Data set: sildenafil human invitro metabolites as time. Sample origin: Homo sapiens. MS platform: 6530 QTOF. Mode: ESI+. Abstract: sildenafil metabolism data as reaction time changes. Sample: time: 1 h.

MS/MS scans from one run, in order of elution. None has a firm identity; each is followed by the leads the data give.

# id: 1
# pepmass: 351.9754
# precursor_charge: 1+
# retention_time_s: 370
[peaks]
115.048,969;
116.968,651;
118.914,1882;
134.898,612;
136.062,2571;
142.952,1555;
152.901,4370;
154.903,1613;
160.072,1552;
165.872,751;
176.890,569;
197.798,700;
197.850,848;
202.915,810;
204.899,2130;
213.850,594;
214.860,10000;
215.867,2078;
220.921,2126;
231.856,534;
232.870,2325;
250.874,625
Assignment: Likely inorganic or metal-containing ion. (p = 0.65)

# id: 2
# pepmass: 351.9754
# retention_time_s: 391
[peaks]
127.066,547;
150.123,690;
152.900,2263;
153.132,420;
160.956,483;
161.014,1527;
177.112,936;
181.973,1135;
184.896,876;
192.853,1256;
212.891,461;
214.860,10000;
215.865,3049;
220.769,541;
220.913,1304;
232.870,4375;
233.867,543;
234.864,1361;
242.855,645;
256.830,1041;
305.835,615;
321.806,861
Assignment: Likely inorganic or metal-containing ion. (p = 0.65)

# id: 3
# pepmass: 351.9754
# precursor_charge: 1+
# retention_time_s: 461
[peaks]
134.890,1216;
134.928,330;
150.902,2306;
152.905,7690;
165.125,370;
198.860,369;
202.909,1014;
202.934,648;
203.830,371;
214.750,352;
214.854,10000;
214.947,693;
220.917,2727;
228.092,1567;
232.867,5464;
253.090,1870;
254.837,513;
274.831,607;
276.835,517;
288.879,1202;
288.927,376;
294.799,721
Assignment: Likely inorganic or metal-containing ion. (p = 0.80)

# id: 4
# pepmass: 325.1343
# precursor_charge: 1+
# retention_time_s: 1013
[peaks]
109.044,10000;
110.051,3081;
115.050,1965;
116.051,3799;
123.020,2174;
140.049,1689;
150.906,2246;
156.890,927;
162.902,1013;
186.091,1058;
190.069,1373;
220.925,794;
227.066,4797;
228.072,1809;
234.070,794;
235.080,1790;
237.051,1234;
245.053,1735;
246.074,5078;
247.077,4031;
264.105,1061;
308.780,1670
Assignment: Best ion formula, uncertain: C19H18FN2O2+.

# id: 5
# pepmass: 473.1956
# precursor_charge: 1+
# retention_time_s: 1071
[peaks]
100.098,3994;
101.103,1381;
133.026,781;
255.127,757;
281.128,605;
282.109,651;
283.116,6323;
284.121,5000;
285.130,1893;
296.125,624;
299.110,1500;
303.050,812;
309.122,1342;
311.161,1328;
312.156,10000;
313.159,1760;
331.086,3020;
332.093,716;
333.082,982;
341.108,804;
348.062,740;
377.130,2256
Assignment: Best ion formula, uncertain: C22H29N6O4S+. (p = 0.62).
Structure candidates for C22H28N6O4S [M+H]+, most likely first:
CCCc1nc(C)c2c(=O)[nH]c(-c3cc(S(=O)(=O)N4C=CN(C)CC4)ccc3OCC)nn12 (in silico): 0.13
other: 0.87
Peak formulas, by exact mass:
255.127: C11H19N4OS+
284.121: C16H18N3S+
299.110: C18H19O2S+
309.122: C16H15N5O2+•
311.161: C16H19N6O+
331.086: C15H15N4O3S+
377.130: C20H19N5OS+•

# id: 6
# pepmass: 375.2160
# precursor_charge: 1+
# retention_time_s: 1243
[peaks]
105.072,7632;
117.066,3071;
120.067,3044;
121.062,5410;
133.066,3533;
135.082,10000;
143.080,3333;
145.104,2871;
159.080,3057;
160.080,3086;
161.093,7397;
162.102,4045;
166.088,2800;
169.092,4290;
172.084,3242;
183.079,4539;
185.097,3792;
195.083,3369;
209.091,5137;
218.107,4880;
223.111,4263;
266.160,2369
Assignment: Ion formula C22H31O5+; adduct and structure open. Some main peaks are unassigned, so the spectrum may be mixed.

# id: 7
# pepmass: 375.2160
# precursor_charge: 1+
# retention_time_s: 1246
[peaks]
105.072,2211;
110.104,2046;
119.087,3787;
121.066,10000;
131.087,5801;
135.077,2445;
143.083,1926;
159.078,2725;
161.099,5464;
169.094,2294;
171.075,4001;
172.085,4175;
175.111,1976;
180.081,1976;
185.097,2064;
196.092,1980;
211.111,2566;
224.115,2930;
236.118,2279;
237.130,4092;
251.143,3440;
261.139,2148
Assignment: Ion formula C22H31O5+; adduct and structure open. Some main peaks are unassigned, so the spectrum may be mixed.

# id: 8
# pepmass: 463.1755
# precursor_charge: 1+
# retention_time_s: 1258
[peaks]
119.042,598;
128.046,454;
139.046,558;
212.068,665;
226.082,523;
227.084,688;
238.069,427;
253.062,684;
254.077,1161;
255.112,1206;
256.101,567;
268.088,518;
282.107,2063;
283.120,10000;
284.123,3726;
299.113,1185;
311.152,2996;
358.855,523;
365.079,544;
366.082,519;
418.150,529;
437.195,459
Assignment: Likely formula C20H26N6O5S ([M+H]+, ion C20H27N6O5S+). (p = 0.74).
Structure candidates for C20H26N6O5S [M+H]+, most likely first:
CCCc1nc(C)c2c(=O)[nH]c(-c3cc(S(=O)(=O)NCCNC=O)ccc3OCC)nn12 (in silico): 0.20
other: 0.80
Peak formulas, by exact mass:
226.082: C9H12N3O4+
227.084: C10H15N2O2S+
238.069: C15H12NS+
253.062: C14H9N2O3+
254.077: C10H12N3O5+
255.112: C7H19N4O4S+
256.101: C12H18NO3S+

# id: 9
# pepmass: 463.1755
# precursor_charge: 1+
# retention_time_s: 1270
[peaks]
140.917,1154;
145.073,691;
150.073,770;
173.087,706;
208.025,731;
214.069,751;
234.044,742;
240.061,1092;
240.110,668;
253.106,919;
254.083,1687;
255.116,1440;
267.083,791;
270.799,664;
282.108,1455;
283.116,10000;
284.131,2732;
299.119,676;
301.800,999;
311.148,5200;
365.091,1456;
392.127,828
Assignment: Likely formula C20H26N6O5S ([M+H]+, ion C20H27N6O5S+). (p = 0.74).
Structure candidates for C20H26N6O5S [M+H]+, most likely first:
CCCc1nc(C)c2c(=O)[nH]c(-c3cc(S(=O)(=O)NCCNC=O)ccc3OCC)nn12 (in silico): 0.21
other: 0.79
Peak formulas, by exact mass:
145.073: C4H9N4O2+
214.069: C13H12NS+
240.061: C9H10N3O5+
254.083: C10H14N4O2S+•
255.116: C12H19N2O2S+
282.108: C12H16N3O5+
283.116: C12H17N3O5+•
284.131: C14H22NO3S+
311.148: C14H21N3O5+•
365.091: C15H17N4O5S+ (C5H10N2 lost)
392.127: C18H22N3O5S+ (C2H5N3 lost)

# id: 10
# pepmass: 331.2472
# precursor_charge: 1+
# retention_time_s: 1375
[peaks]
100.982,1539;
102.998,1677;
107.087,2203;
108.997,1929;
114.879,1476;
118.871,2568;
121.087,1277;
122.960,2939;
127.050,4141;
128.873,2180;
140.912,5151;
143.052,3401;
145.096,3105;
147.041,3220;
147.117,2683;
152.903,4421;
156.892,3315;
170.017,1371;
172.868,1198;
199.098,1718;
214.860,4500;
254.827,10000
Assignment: Best ion formula, uncertain: C18H35O5+. A better scan would help confirm this. Some main peaks are unassigned, so the spectrum may be mixed.

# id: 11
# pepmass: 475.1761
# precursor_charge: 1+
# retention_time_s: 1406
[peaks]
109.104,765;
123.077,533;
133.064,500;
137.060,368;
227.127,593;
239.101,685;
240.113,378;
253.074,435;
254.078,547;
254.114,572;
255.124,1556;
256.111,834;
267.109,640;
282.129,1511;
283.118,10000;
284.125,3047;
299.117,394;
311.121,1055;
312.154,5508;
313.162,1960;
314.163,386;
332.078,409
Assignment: Likely CCCc1nc(C)c2c(=O)[nH]c(-c3cc(S(=O)(=O)N4CCNC(=O)C4)ccc3OCC)nn12 (C21H26N6O5S, [M+H]+). (p = 0.71).
Structure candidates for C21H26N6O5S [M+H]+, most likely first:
CCCc1nc(C)c2c(=O)[nH]c(-c3cc(S(=O)(=O)N4CCNC(=O)C4)ccc3OCC)nn12: 0.71
other: 0.29
Peak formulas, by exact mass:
123.077: C3H11N2O3+
254.114: C11H16N3O4+
267.109: C11H15N4O4+
282.129: C15H22O3S+•
284.125: C12H18N3O5+
311.121: C18H19N2OS+

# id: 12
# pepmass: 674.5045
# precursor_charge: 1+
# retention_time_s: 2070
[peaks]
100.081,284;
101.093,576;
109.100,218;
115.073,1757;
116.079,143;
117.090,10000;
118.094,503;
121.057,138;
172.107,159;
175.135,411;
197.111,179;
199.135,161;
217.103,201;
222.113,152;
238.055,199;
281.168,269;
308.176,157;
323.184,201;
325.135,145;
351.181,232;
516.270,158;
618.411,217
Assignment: Tentatively PPG (11), CC(O)COC(C)COC(C)COC(C)COC(C)COC(C)COC(C)COC(C)COC(C)COC(C)COC(C)CO (C33H68O12, [M+NH4]+). Class: Organooxygen compounds. A better scan would help confirm this. (p = 0.61).
Structure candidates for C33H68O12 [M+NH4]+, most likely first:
PPG (11), CC(O)COC(C)COC(C)COC(C)COC(C)COC(C)COC(C)COC(C)COC(C)COC(C)COC(C)CO: 0.61
other: 0.39
Peak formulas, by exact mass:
117.090: C6H13O2+

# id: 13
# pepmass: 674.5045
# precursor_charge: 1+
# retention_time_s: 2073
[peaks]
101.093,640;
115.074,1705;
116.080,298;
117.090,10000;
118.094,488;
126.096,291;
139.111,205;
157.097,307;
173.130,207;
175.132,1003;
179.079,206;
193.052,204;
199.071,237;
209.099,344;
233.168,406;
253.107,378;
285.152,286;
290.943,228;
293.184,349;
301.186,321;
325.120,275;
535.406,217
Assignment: Tentatively PPG (11), CC(O)COC(C)COC(C)COC(C)COC(C)COC(C)COC(C)COC(C)COC(C)COC(C)COC(C)CO (C33H68O12, [M+NH4]+). A better scan would help confirm this. (p = 0.63).
Structure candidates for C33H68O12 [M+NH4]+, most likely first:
PPG (11), CC(O)COC(C)COC(C)COC(C)COC(C)COC(C)COC(C)COC(C)COC(C)COC(C)COC(C)CO: 0.63
other: 0.37
Peak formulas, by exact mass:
115.074: C6H11O2+
117.090: C6H13O2+
175.132: C9H19O3+

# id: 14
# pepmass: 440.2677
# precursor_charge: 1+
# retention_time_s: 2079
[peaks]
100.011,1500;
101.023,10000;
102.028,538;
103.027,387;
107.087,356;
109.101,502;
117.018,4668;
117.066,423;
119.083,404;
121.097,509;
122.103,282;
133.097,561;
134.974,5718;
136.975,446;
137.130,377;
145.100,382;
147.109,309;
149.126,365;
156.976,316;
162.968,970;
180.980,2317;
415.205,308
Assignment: Tentatively Docusate, CCCCC(CC)COC(=O)CC(C(=O)OCC(CC)CCCC)S(=O)(=O)O (C20H38O7S, [M+NH4]+). (p = 0.61).
Structure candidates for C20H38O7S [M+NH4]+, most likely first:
Docusate, CCCCC(CC)COC(=O)CC(C(=O)OCC(CC)CCCC)S(=O)(=O)O: 0.61
other: 0.39
Peak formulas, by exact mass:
101.023: C4H5O3+
109.101: C8H13+
117.018: C4H5O4+
134.974: C3H3O4S+
180.980: C4H5O6S+

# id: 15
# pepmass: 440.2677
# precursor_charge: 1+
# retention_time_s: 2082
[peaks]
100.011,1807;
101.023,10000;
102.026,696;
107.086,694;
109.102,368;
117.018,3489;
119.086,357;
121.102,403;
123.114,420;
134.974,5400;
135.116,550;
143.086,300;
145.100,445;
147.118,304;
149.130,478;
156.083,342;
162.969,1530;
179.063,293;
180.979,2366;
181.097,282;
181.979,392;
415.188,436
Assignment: Tentatively Docusate, CCCCC(CC)COC(=O)CC(C(=O)OCC(CC)CCCC)S(=O)(=O)O (C20H38O7S, [M+NH4]+). (p = 0.61).
Structure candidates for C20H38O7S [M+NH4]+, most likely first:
Docusate, CCCCC(CC)COC(=O)CC(C(=O)OCC(CC)CCCC)S(=O)(=O)O: 0.61
other: 0.39
Peak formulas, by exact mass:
101.023: C4H5O3+
107.086: C8H11+
117.018: C4H5O4+
121.102: C9H13+
134.974: C3H3O4S+
162.969: C4H3O5S+
